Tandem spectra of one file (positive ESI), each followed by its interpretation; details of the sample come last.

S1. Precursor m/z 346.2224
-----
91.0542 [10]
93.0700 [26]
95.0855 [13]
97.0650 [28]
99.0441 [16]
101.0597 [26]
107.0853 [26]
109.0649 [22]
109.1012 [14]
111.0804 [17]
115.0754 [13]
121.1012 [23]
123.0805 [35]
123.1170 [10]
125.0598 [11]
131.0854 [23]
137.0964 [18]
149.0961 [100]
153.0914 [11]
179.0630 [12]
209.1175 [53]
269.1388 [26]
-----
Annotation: Likely formula C17H28O6 ([M+NH4]+, ion C17H32NO6+). Another ion of the same compound would help confirm this. Eluted at 212 s.
Peak assignments: 269.1388: C14H21O5+ (loss of C3H11NO) | 153.0914: C9H13O2+ (loss of C8H19NO4) | 149.0961: C10H13O+ (loss of C7H19NO5) | 137.0964: C9H13O+ | 131.0854: C10H11+ | 125.0598: C7H9O2+ | 123.1170: C9H15+ | 121.1012: C9H13+ | 115.0754: C6H11O2+ | 111.0804: C7H11O+ | 109.1012: C8H13+ | 109.0649: C7H9O+ | 107.0853: C8H11+ | 101.0597: C5H9O2+ | 99.0441: C5H7O2+ | 97.0650: C6H9O+ | 95.0855: C7H11+ | 93.0700: C7H9+ | 91.0542: C7H7+

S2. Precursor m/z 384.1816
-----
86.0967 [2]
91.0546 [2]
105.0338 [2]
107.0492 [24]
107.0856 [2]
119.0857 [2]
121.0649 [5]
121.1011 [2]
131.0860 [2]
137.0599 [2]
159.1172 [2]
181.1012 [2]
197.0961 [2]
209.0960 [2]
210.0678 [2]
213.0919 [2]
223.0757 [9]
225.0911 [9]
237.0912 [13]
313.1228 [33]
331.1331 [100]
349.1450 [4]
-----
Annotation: Tentatively 2,6-bis[[2-hydroxy-3-(hydroxymethyl)phenyl]methyl]phenol, OCc1cccc(Cc2cccc(Cc3cccc(CO)c3O)c2O)c1O or a related isomer (C22H22O5, [M+NH4]+). Eluted at 217 s.
Possible structures for C22H22O5 [M+NH4]+ (probability): 2,6-bis[[2-hydroxy-3-(hydroxymethyl)phenyl]methyl]phenol, OCc1cccc(Cc2cccc(Cc3cccc(CO)c3O)c2O)c1O: 41% | 2,4-bis[[4-hydroxy-3-(hydroxymethyl)phenyl]methyl]phenol, OCc1cc(Cc2ccc(O)c(Cc3ccc(O)c(CO)c3)c2)ccc1O: 9% | other: 50%
Peak assignments: 331.1331: C22H19O3+ (loss of 2 H2O + NH3) | 313.1228: C22H17O2+ (loss of H9NO3) | 237.0912: C16H13O2+ (loss of C6H13NO3) | 225.0911: C15H13O2+ (loss of C7H13NO3) | 223.0757: C15H11O2+ (loss of C7H15NO3) | 121.0649: C8H9O+ | 107.0492: C7H7O+

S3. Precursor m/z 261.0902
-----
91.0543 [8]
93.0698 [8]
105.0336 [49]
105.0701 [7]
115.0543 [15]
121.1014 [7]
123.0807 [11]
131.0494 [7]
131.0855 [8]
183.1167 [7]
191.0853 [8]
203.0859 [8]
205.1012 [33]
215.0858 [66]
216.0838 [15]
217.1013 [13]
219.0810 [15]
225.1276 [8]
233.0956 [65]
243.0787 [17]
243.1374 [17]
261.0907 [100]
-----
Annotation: Ion formula probably C18H13O2+. Eluted at 217 s.
Peak assignments: 261.0907: C18H13O2+ precursor | 233.0956: C17H13O+ (loss of CO) | 219.0810: C16H11O+ (loss of C2H2O) | 217.1013: C17H13+ (loss of CO2) | 215.0858: C17H11+ (loss of CH2O2) | 205.1012: C16H13+ (loss of C2O2) | 203.0859: C16H11+ (loss of C2H2O2) | 191.0853: C15H11+ (loss of C3H2O2) | 131.0494: C9H7O+ (loss of C9H6O) | 115.0543: C9H7+ (loss of C9H6O2) | 105.0336: C7H5O+ (loss of C11H8O) | 91.0543: C7H7+ (loss of C11H6O2)

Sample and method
Organism or sample type: Marinobacter
Mass spectrometer: Q Exactive
Preparation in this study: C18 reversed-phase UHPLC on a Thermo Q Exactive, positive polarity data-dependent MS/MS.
Sample: treatment: iron 3 mM
Project: Bacterial inhibitory zone exp 20190118
Keywords: bacteria
Accession: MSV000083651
